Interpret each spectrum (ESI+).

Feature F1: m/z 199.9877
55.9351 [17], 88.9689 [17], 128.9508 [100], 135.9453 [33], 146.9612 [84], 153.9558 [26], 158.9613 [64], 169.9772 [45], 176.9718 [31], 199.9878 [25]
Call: Reads as inorganic or metal-containing ion. Estimated probability 0.80. Observed at 446 s.

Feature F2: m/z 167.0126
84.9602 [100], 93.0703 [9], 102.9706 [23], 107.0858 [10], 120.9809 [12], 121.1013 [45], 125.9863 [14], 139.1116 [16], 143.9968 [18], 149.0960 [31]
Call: Reads as inorganic or metal-containing ion. This scan alone may not settle the call. Estimated probability 0.78. Observed at 446 s.

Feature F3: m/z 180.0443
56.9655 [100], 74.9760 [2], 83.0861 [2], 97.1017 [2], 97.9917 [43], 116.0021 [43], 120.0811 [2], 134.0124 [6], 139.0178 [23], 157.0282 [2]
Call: Likely calcium adduct ion: CaC6H10N3O+. Estimated probability 0.94. Observed at 447 s.

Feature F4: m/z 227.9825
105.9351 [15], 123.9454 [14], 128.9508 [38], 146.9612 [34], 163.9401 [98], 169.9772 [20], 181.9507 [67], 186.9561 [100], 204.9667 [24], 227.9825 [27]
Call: Reads as inorganic or metal-containing ion. Estimated probability 0.80. Observed at 448 s.

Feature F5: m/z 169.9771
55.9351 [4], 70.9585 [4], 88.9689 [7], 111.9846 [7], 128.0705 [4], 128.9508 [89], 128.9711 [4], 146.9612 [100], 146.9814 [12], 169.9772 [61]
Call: Reads as inorganic or metal-containing ion. Estimated probability 0.80. Observed at 449 s.

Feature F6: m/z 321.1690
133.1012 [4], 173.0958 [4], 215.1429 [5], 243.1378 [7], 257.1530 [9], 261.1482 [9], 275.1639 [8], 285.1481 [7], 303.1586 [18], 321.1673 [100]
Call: Neutral losses: H2O to 303.1586, CH2O2 to 275.1639, C2H4O2 to 261.1482, CH2O2 + H2O to 257.1530. By mass alone: 133.1012 C10H13+. Observed at 450 s.

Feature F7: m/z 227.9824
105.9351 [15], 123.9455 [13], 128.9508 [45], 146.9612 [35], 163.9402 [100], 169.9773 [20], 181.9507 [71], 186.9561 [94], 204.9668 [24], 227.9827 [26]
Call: Reads as inorganic or metal-containing ion. Estimated probability 0.80. Observed at 455 s.

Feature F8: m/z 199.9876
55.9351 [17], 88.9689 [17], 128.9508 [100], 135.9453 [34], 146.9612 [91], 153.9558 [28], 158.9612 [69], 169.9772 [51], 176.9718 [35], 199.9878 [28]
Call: Reads as inorganic or metal-containing ion. Estimated probability 0.80. Observed at 459 s.

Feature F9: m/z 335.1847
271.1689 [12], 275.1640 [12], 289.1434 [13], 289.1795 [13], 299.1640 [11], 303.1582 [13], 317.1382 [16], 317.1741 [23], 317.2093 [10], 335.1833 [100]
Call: Neutral losses: H2O to 317.1741, CH4O to 303.1582, CH2O2 to 289.1795, C2H6O to 289.1434. Observed at 460 s.

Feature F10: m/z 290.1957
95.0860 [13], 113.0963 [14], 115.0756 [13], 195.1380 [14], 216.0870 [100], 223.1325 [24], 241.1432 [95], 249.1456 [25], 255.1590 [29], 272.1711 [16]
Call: Likely formula C14H24O5 ([M+NH4]+, ion C14H28NO5+). Estimated probability 0.72. Observed at 464 s.
Fragment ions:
  95.0860 C7H11+
  113.0963 C7H13O+
  115.0756 C6H11O2+
  195.1380 C12H19O2+ loss of C2H9NO3
  223.1325 C13H19O3+ loss of CH9NO2
  241.1432 C13H21O4+ loss of CH7NO
  255.1590 C14H23O4+ loss of H2O + NH3

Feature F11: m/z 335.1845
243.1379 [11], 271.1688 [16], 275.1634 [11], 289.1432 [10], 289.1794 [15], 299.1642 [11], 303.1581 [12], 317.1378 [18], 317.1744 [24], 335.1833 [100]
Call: Neutral losses: H2O to 317.1744, CH4O to 303.1581, CH2O2 to 289.1794, CH2O2 + H2O to 271.1688. Observed at 467 s.

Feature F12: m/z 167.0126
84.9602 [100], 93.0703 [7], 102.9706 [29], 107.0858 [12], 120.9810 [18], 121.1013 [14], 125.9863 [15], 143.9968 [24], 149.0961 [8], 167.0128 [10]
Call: Reads as inorganic or metal-containing ion. Estimated probability 0.80. Observed at 470 s.

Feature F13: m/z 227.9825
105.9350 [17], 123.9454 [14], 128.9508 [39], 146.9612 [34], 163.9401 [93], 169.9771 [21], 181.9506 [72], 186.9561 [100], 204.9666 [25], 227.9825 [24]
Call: Reads as inorganic or metal-containing ion. Estimated probability 0.80. Observed at 471 s.

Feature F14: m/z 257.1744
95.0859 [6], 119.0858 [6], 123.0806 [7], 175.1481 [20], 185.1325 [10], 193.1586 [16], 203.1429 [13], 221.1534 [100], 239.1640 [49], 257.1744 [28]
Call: Likely formula C14H24O4 ([M+H]+, ion C14H25O4+). Estimated probability 0.92. Observed at 472 s.
Fragment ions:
  95.0859 C7H11+
  119.0858 C9H11+
  123.0806 C8H11O+
  175.1481 C13H19+ loss of CH6O4
  185.1325 C14H17+ loss of H8O4
  193.1586 C13H21O+ loss of CH2O2 + H2O
  203.1429 C14H19O+ loss of 3 H2O
  221.1534 C14H21O2+ loss of 2 H2O
  239.1640 C14H23O3+ loss of H2O
  257.1744 precursor

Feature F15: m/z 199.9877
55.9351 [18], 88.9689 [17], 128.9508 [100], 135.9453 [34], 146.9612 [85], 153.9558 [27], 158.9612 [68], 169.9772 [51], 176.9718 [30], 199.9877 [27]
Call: Reads as inorganic or metal-containing ion. Estimated probability 0.80. Observed at 473 s.

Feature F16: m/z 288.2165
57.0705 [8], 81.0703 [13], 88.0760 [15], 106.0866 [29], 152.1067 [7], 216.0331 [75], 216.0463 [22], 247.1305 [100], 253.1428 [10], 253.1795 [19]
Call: Best ion formula, uncertain: C15H30NO4+. This scan alone may not settle the call. Observed at 476 s.

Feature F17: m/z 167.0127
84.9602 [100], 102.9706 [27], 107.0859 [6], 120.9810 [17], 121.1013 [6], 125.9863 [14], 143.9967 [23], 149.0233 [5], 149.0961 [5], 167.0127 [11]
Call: Reads as inorganic or metal-containing ion. Estimated probability 0.80. Observed at 478 s.

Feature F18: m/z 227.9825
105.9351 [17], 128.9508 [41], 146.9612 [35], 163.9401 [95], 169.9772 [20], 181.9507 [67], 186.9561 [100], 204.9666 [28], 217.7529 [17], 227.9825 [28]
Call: Reads as inorganic or metal-containing ion. Estimated probability 0.80. Observed at 478 s.

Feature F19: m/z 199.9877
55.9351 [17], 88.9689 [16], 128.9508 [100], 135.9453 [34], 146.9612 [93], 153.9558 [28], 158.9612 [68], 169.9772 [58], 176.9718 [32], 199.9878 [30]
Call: Reads as inorganic or metal-containing ion. Estimated probability 0.80. Observed at 479 s.

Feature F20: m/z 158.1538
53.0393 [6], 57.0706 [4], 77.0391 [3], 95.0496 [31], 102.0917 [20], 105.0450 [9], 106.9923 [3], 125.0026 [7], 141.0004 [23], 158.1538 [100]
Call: Likely formula C9H19NO ([M+H]+, ion C9H20NO+). Observed at 485 s.

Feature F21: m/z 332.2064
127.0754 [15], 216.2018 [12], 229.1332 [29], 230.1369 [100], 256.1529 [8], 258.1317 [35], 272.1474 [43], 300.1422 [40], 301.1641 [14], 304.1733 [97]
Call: Neutral losses: CH5N to 301.1641. By mass alone: 127.0754 C7H11O2+. Observed at 490 s.

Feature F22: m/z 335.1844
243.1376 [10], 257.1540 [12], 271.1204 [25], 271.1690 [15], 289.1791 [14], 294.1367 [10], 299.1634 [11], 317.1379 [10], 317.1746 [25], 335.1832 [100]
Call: Neutral losses: H2O to 317.1746, 2 H2O to 299.1634, CH2O2 to 289.1791, CH2O2 + H2O to 271.1690. Observed at 490 s.

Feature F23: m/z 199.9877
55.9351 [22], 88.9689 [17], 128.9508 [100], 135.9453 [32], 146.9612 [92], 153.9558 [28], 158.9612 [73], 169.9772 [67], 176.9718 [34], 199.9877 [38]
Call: Reads as inorganic or metal-containing ion. Estimated probability 0.80. Observed at 491 s.

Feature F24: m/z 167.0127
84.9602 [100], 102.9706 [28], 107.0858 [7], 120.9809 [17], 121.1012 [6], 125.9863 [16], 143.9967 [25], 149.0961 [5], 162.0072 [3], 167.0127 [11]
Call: Reads as inorganic or metal-containing ion. Estimated probability 0.80. Observed at 491 s.

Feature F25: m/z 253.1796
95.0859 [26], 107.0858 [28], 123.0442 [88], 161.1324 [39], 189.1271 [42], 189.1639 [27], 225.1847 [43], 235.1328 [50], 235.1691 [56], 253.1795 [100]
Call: Likely formula C15H24O3 ([M+H]+, ion C15H25O3+). Estimated probability 0.84. Observed at 493 s.
Fragment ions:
  95.0859 C7H11+
  107.0858 C8H11+
  123.0442 C7H7O2+
  161.1324 C12H17+ loss of C3H8O3
  189.1271 C13H17O+ loss of C2H8O2
  189.1639 C14H21+ loss of CH2O2 + H2O
  225.1847 C14H25O2+ loss of CO
  235.1691 C15H23O2+ loss of H2O
  253.1795 precursor

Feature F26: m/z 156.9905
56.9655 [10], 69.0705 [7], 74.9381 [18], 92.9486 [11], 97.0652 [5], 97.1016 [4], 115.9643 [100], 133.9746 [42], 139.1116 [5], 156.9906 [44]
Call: Reads as inorganic or metal-containing ion. Estimated probability 0.80. Observed at 493 s.

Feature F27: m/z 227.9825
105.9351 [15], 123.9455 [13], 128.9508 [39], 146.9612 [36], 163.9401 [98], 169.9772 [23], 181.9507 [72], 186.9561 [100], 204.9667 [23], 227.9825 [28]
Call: Reads as inorganic or metal-containing ion. Estimated probability 0.80. Observed at 494 s.

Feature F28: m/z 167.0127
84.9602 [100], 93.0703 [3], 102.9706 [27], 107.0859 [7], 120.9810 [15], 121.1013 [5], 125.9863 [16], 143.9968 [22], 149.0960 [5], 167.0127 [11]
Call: Reads as inorganic or metal-containing ion. Estimated probability 0.80. Observed at 498 s.

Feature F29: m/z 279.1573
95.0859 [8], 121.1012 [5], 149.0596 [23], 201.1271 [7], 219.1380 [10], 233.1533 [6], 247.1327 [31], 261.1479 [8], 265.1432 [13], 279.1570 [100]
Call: Formula candidates: C10H24N4O3P+ 0.37. Neutral losses: H2O to 261.1479, CH4O to 247.1327, CH2O2 to 233.1533, C2H4O2 to 219.1380. By mass alone: 121.1012 C9H13+, 95.0859 C7H11+. Observed at 498 s.

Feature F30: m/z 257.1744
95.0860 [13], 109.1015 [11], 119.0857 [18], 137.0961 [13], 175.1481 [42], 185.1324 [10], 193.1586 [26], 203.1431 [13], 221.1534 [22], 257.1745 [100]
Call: Likely formula C14H24O4 ([M+H]+, ion C14H25O4+). Estimated probability 0.96. Observed at 499 s.
Fragment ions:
  95.0860 C7H11+
  109.1015 C8H13+
  119.0857 C9H11+
  137.0961 C9H13O+
  175.1481 C13H19+ loss of CH6O4
  185.1324 C14H17+ loss of H8O4
  193.1586 C13H21O+ loss of CH2O2 + H2O
  203.1431 C14H19O+ loss of 3 H2O
  221.1534 C14H21O2+ loss of 2 H2O
  257.1745 precursor

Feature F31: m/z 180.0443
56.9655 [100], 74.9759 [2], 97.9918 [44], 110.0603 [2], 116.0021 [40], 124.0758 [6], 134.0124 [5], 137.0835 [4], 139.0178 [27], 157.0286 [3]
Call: Likely calcium adduct ion: CaC6H10N3O+. Estimated probability 0.90. Observed at 499 s.

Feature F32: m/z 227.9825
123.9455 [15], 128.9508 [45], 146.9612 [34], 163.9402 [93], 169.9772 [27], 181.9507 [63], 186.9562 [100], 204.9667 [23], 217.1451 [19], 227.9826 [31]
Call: Reads as inorganic or metal-containing ion. Estimated probability 0.80. Observed at 500 s.

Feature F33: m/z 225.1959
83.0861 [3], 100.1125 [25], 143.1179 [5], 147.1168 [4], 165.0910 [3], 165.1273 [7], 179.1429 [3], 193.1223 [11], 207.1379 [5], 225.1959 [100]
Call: [M+H]+ of C13H24N2O; probably Dicyclohexylurea, O=C(NC1CCCCC1)NC1CCCCC1 or a near isomer. Estimated probability 0.82. Observed at 500 s.
Possible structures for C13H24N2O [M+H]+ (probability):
  Dicyclohexylurea, O=C(NC1CCCCC1)NC1CCCCC1 0.45
  something else 0.55
Fragment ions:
  83.0861 C6H11+
  100.1125 C6H14N+
  143.1179 C7H15N2O+ loss of C6H10
  147.1168 C11H15+ loss of C2H10N2O
  165.1273 C11H17O+ loss of C2H8N2
  179.1429 C12H19O+ loss of CH6N2
  225.1959 precursor

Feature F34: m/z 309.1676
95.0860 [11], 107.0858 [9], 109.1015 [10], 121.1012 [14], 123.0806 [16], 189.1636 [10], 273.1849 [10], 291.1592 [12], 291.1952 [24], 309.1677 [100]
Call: By mass alone: 123.0806 C8H11O+, 121.1012 C9H13+, 109.1015 C8H13+, 107.0858 C8H11+, 95.0860 C7H11+. Observed at 502 s.

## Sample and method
Source given for the study: Synechococcus and Environmental
MS platform: Q-Exactive HF
Preparation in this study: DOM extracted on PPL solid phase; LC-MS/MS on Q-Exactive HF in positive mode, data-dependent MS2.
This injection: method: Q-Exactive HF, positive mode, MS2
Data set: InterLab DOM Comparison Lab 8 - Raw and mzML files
